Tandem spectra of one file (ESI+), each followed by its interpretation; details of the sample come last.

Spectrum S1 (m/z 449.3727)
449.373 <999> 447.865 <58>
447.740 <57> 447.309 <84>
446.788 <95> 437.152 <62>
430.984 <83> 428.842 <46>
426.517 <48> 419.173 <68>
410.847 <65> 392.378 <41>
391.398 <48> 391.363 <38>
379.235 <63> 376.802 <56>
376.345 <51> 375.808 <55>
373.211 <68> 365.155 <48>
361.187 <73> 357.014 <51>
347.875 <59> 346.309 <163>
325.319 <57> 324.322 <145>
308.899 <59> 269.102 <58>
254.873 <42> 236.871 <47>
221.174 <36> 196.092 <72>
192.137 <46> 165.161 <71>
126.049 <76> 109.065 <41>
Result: The ion is C25H50N2NaO3+. Another ion of the same compound would help confirm this. tR 6.2 min.

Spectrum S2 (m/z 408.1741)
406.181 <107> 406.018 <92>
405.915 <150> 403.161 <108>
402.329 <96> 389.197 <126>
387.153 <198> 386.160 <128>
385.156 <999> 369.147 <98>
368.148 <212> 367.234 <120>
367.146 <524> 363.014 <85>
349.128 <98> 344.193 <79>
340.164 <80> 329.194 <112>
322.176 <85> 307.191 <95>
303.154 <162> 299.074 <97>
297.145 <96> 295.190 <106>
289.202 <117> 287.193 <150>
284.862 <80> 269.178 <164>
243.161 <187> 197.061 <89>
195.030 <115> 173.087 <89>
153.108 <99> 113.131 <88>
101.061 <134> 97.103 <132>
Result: Small ions: 113.131 C8H17+, 101.061 C5H9O2+, 97.103 C7H13+. tR 5.8 min.

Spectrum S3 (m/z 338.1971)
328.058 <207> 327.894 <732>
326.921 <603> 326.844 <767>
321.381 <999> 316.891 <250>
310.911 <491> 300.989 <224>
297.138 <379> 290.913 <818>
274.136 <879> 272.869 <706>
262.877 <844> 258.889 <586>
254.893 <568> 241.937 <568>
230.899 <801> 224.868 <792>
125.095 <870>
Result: Ion formula probably C16H29NNaO5+. Another ion of the same compound would help confirm this. Some main peaks are unassigned, so the spectrum may be mixed. tR 5.2 min.

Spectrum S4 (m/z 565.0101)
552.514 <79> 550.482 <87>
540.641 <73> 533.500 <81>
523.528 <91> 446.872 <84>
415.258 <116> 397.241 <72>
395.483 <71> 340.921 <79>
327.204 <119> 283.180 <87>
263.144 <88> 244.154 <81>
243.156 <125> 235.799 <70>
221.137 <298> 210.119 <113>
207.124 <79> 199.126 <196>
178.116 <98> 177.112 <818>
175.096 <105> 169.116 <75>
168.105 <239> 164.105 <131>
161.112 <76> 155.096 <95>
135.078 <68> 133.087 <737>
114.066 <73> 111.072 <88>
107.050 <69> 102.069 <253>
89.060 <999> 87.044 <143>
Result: Small ions: 89.060 C4H9O2+, 87.044 C4H7O2+. tR 3.9 min.

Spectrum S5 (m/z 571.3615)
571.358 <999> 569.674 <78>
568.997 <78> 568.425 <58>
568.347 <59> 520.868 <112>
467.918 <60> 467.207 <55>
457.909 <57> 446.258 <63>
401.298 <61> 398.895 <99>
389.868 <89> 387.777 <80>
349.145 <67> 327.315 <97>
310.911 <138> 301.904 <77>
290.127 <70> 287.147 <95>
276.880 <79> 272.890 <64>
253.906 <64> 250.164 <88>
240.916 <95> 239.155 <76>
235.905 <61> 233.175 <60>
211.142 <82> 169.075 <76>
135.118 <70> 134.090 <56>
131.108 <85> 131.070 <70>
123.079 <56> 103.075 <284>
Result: Small ions: 135.118 C10H15+. tR 5.6 min.

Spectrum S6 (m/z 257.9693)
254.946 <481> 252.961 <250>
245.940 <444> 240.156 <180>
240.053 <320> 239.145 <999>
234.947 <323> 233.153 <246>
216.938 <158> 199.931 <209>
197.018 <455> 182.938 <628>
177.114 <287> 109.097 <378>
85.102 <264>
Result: Neutral losses: C2H5NO2 to 182.938. tR 1.4 min.

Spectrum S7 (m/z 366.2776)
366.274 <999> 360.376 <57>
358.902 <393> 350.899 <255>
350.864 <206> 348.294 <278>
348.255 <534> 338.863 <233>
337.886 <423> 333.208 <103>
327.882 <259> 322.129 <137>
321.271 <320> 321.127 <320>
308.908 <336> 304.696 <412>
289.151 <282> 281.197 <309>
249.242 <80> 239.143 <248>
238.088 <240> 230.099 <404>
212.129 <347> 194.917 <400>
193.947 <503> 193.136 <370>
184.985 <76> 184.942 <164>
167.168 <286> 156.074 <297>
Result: Ion formula probably C20H36N3O3+. A better scan would help confirm this. Some main peaks are unassigned, so the spectrum may be mixed. tR 5.0 min.

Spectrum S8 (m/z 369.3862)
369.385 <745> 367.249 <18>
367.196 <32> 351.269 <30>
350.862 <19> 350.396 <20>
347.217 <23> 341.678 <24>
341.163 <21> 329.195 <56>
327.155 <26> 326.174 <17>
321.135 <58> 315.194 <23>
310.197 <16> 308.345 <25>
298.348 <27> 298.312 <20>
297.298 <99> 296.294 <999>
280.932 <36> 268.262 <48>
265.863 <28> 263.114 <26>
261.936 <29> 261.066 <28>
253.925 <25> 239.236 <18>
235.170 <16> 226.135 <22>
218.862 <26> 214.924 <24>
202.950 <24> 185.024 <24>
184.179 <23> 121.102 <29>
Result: Tentative formulas, best first: C23H49N2O+ (score 0.11, explains 38%). tR 6.0 min.

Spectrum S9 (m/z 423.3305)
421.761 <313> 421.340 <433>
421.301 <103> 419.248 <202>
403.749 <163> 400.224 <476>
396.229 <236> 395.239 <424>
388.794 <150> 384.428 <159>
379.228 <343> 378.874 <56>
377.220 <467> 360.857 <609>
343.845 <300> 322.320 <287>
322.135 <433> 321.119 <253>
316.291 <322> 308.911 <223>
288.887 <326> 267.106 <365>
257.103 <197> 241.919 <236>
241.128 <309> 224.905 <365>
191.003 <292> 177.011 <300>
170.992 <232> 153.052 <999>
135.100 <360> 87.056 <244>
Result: Small ions: 135.100 C6H15O3+, 87.056 C3H7N2O+. tR 8.2 min.

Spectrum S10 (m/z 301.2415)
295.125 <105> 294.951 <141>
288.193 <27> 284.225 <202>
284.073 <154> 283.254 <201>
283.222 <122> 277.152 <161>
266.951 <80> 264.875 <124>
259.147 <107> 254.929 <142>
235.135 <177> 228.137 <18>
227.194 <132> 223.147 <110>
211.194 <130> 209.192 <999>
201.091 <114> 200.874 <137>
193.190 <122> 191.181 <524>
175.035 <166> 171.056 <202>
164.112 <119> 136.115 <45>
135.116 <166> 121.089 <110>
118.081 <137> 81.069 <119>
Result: Ion formula probably C17H33O4+. A better scan would help confirm this. Some main peaks are unassigned, so the spectrum may be mixed. tR 6.1 min.

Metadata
Organism: Homo sapiens
Mass spectrometer: maXis
Preparation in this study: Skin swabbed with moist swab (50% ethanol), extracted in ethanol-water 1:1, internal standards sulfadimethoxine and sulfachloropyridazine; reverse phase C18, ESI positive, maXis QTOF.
Sample: clinical group: healthy; extract: ethanol-water 1:1; method: C18 reverse phase, ESI positive, maXis; material: facial skin swab
Data set: Shiseido skin samples
MassIVE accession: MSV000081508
